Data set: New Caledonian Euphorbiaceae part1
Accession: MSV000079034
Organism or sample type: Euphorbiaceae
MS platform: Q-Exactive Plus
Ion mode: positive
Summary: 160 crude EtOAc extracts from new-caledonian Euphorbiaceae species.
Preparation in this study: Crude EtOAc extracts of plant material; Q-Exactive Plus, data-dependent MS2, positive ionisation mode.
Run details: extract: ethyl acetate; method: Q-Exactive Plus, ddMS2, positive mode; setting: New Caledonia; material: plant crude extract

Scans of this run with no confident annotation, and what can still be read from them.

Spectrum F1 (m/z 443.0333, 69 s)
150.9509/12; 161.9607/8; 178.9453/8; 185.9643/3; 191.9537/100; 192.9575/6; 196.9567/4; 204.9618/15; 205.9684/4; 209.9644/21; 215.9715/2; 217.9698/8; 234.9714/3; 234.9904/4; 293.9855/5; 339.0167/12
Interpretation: Reads as inorganic or metal-containing ion.

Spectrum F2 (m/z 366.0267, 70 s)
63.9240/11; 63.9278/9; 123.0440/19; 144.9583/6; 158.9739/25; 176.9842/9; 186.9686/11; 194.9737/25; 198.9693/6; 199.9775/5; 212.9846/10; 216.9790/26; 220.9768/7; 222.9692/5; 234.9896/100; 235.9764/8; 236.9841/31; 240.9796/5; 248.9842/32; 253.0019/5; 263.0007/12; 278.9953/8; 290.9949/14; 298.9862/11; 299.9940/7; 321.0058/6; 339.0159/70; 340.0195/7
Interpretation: Reads as inorganic or metal-containing ion.

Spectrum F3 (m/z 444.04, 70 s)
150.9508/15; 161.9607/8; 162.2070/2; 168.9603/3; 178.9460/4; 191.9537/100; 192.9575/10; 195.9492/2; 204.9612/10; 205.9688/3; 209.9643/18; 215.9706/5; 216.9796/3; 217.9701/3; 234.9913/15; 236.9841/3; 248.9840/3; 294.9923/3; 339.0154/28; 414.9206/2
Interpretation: Reads as inorganic or metal-containing ion.

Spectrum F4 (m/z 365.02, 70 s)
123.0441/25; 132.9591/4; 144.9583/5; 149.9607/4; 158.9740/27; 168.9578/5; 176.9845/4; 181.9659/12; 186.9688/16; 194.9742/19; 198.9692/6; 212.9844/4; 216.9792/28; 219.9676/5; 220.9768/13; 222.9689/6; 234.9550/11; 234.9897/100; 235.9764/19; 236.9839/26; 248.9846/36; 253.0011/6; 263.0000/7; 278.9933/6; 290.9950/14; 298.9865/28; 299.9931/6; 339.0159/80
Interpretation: Reads as inorganic or metal-containing ion.

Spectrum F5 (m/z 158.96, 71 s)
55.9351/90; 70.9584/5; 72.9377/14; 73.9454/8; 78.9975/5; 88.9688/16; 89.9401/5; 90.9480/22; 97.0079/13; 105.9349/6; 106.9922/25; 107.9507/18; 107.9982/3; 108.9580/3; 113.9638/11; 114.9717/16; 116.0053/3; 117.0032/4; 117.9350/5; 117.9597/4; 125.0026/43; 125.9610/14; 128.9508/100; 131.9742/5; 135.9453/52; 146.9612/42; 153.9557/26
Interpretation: Reads as inorganic or metal-containing ion.

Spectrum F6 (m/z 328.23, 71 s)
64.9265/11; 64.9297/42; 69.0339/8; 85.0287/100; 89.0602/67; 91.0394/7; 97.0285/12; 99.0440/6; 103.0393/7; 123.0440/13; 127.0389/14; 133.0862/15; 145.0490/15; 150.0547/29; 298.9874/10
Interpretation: Small ions: 127.0389 C6H7O3+, 123.0440 C7H7O2+, 103.0393 C4H7O3+, 99.0440 C5H7O2+, 97.0285 C5H5O2+, 91.0394 C3H7O3+, 89.0602 C4H9O2+, 85.0287 C4H5O2+, 69.0339 C4H5O+. Possible markers: 89.0602 (polyethylene glycol unit).

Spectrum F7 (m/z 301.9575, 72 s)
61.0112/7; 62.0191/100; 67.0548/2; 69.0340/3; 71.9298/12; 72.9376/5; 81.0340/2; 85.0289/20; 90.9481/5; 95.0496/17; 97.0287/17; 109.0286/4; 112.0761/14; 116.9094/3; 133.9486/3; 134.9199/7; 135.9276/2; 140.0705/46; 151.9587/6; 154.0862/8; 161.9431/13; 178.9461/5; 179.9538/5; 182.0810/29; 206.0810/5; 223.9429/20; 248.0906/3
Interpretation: Reads as inorganic or metal-containing ion.

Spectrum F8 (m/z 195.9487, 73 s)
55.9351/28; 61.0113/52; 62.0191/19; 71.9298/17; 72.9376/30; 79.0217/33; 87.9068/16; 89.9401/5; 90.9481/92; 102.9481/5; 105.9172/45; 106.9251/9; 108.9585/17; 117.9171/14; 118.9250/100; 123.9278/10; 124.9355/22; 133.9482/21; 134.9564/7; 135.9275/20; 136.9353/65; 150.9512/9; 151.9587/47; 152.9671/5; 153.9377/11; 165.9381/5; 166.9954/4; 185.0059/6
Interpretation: Reads as inorganic or metal-containing ion.

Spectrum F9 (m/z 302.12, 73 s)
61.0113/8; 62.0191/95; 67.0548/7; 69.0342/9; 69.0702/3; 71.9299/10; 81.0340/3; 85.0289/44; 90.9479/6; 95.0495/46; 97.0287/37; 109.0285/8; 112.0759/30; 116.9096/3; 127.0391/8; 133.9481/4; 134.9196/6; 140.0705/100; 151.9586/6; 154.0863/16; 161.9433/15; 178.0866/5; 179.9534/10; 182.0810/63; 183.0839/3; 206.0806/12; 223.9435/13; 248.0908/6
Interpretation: Small ions: 140.0705 C7H10NO2+, 112.0759 C6H10NO+, 109.0285 C6H5O2+, 97.0287 C5H5O2+, 95.0495 C6H7O+, 85.0289 C4H5O2+, 67.0548 C5H7+.

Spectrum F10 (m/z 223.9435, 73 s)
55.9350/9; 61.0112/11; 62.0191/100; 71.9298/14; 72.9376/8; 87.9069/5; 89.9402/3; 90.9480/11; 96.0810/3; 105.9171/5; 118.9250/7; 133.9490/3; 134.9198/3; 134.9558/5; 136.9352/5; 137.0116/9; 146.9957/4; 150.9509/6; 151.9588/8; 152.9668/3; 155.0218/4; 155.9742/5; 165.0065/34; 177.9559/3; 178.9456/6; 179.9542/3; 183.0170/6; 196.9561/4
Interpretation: Reads as inorganic or metal-containing ion.

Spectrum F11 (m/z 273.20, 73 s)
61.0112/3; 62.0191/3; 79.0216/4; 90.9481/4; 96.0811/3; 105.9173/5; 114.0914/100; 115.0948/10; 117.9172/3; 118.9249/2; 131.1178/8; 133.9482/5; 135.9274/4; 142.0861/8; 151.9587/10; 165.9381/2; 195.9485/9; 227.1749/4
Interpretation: Small ions: 131.1178 C6H15N2O+, 114.0914 C6H12NO+.

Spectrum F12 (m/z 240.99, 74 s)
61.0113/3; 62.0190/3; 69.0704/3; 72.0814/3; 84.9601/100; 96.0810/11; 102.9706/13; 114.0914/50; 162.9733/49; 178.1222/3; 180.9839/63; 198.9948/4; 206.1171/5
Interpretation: Reads as inorganic or metal-containing ion. A better scan would help confirm this.

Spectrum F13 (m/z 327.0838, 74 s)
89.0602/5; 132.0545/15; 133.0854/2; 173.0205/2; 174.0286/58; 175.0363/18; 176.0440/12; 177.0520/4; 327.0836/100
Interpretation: Small ions: 89.0602 C4H9O2+.

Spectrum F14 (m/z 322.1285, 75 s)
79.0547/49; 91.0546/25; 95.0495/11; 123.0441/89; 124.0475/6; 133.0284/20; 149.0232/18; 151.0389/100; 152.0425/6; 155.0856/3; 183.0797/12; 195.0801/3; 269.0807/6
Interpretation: Small ions: 123.0441 C7H7O2+, 95.0495 C6H7O+, 91.0546 C7H7+, 79.0547 C6H7+. Possible markers: 91.0546 (benzyl or tropylium).

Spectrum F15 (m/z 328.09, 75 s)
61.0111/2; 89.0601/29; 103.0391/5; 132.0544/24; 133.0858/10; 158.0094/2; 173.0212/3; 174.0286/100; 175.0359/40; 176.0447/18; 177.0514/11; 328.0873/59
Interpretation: Small ions: 89.0601 C4H9O2+. Possible markers: 89.0601 (polyethylene glycol unit).
